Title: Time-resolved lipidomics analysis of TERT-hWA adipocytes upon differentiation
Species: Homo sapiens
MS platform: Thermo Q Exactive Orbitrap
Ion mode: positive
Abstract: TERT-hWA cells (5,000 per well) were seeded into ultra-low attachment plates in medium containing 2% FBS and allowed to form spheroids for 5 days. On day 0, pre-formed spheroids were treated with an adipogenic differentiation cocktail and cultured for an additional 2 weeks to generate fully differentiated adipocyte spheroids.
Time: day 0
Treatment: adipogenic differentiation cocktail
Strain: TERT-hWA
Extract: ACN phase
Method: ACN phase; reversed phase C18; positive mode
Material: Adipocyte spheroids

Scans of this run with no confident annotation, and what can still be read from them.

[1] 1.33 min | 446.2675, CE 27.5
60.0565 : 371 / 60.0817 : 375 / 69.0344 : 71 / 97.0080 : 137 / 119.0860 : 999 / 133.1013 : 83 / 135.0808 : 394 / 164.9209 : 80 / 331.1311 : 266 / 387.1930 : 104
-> By mass alone: 135.0808 C9H11O+, 133.1013 C10H13+, 119.0860 C9H11+. The spectrum may be mixed.

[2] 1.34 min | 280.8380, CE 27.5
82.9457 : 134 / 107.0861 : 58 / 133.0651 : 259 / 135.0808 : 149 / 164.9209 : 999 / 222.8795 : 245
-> Likely inorganic or metal-containing ion. The spectrum may be mixed.

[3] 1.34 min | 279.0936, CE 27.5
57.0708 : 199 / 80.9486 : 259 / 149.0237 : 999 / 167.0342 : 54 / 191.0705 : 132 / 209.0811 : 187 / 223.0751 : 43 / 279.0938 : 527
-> Tentative composition C18H16OP+. A better scan would help confirm this. Some main peaks are unassigned, so the spectrum may be mixed. The spectrum may be mixed.
